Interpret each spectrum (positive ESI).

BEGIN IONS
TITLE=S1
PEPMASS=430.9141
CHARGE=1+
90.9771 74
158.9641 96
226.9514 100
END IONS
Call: Likely inorganic or metal-containing ion. Estimated probability 0.80. Retention time: 105 s.

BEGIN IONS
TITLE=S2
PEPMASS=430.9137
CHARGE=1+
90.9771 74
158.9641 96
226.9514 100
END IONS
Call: Likely inorganic or metal-containing ion. Estimated probability 0.80. Retention time: 106 s.

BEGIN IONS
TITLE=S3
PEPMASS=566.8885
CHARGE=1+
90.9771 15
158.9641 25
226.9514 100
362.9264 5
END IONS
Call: Likely inorganic or metal-containing ion. Estimated probability 0.80. Retention time: 106 s.

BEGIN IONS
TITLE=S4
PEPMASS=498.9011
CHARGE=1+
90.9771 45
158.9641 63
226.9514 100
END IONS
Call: Likely salt cluster ion: C7H3O10F6Na6+. Estimated probability 0.96. Retention time: 106 s.

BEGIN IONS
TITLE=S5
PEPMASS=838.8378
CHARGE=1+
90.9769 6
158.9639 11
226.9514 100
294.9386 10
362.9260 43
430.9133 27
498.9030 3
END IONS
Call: Likely salt cluster ion: C12H8O20F6Na11+. Estimated probability 0.89. Retention time: 106 s.

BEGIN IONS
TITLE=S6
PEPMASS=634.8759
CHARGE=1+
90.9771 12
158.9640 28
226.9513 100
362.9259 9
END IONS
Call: Likely inorganic or metal-containing ion. Estimated probability 0.80. Retention time: 107 s.

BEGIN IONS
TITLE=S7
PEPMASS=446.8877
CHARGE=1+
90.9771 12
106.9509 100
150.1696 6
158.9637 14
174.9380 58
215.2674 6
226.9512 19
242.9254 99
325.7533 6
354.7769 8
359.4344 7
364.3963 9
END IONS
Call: Likely inorganic or metal-containing ion. Estimated probability 0.80. Retention time: 107 s.

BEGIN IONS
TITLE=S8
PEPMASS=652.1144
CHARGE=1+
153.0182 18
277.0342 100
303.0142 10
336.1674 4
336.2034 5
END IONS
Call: C27H26NO18+; most likely C27H22O18 as [M+NH4]+. No structure assigned. Estimated probability 0.97. Retention time: 144 s.
Fragment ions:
  153.0182 C7H5O4+
  277.0342 C13H9O7+
Candidates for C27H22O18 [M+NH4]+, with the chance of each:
  Strictinin, O=C(OC1OC2COC(=O)c3cc(O)c(O)c(O)c3-c3c(cc(O)c(O)c3O)C(=O)OC2C(O)C1O)c1cc(O)c(O)c(O)c1 (0.10)
  sanguiin h4, O=C(OC1OC(CO)C(O)C2OC(=O)c3cc(O)c(O)c(O)c3-c3c(cc(O)c(O)c3O)C(=O)OC12)c1cc(O)c(O)c(O)c1 (0.05)
  O=C(OC1C(O)OC2COC(=O)c3cc(O)c(O)c(O)c3-c3c(cc(O)c(O)c3O)C(=O)OC2C1O)c1cc(O)c(O)c(O)c1 (0.04)
  Hippomannin A, O=CC(OC(=O)c1cc(O)c(O)c(O)c1)C(O)C1OC(=O)c2cc(O)c(O)c(O)c2-c2c(cc(O)c(O)c2O)C(=O)OCC1O (0.04)
  something else (0.77)

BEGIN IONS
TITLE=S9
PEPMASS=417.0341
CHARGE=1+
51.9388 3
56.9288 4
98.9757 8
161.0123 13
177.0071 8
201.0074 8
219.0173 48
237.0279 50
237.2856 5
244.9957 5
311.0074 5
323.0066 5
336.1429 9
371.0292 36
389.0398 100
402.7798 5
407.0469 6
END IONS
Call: Likely metal adduct ion. Estimated probability 0.73. Retention time: 158 s.

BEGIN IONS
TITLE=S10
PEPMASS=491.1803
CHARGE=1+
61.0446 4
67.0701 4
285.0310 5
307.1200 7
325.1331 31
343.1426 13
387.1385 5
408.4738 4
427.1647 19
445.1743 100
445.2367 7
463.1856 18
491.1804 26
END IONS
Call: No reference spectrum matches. No formula scored well. Mass differences fit CO to 463.1856, CH2O2 to 445.1743, CH2O2 + H2O to 427.1647. Retention time: 216 s.

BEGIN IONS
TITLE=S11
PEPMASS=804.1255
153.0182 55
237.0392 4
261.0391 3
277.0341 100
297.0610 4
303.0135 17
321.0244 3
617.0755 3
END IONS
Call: [M+NH4]+ of C34H26O22; a weak lead is O=C(OC1OC2COC(=O)c3cc(O)c(O)c(O)c3-c3c(cc(O)c(O)c3O)C(=O)OC(C2O)C1OC(=O)c1cc(O)c(O)c(O)c1)c1cc(O)c(O)c(O)c1 or something close to it. Class: Tannins. Estimated probability 0.52. Retention time: 225 s.
Fragment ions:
  153.0182 C7H5O4+
  237.0392 C11H9O6+
  277.0341 C13H9O7+
  297.0610 C13H13O8+

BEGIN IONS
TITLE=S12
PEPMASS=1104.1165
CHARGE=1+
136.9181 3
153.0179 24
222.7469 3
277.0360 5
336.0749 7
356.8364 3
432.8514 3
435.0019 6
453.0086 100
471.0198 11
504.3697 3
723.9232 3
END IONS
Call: [M+NH4]+ of C48H30O30; a weak lead is O=C(OC1C(OC(=O)c2cc(O)c(O)c(O)c2Oc2cc3c(=O)oc4c(O)c(O)cc5c(=O)oc(c2O)c3c45)C(O)OC2COC(=O)c3cc(O)c(O)c(O)c3-c3c(cc(O)c(O)c3O)C(=O)OC21)c1cc(O)c(O)c(O)c1 or something close to it. Class: Tannins. Estimated probability 0.52. Retention time: 225 s.
Fragment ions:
  153.0179 C7H5O4+
  471.0198 C21H11O13+

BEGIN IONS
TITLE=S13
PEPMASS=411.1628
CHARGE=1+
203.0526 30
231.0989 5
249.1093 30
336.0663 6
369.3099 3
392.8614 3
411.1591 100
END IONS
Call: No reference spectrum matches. Tentative formulas, best first: C18H28NaO9+ (69% of fragment height). Mass differences fit C6H10O5 to 249.1093, C6H12O6 to 231.0989. Retention time: 226 s.

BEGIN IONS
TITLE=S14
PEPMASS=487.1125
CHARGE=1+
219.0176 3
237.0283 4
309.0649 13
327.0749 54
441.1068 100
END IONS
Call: Likely metal adduct ion. Estimated probability 0.55. Retention time: 229 s.

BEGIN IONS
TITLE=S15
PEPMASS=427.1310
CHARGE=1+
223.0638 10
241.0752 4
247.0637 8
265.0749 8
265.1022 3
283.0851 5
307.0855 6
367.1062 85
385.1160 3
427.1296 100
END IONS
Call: Likely metal adduct ion. Estimated probability 0.52. Retention time: 233 s.

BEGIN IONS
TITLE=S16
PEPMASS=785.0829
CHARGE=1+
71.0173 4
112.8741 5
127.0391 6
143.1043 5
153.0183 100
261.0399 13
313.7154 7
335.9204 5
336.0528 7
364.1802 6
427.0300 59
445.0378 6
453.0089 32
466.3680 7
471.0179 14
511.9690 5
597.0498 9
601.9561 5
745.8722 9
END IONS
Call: [M+H]+ of C34H24O22; a weak lead is O=C(OC1C(O)OC(CO)C(O)C1OC(=O)c1cc(O)c(O)c(O)c1Oc1cc2c(=O)oc3c(O)c(O)cc4c(=O)oc(c1O)c2c34)c1cc(O)c(O)c(O)c1 or something close to it. Estimated probability 0.50. Retention time: 233 s.
Fragment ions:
  127.0391 C6H7O3+
  153.0183 C7H5O4+
  261.0399 C13H9O6+
  427.0300 C20H11O11+

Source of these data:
Organism: Fuchsia procumbens
Mass spectrometer: Orbitrap Fusion
Study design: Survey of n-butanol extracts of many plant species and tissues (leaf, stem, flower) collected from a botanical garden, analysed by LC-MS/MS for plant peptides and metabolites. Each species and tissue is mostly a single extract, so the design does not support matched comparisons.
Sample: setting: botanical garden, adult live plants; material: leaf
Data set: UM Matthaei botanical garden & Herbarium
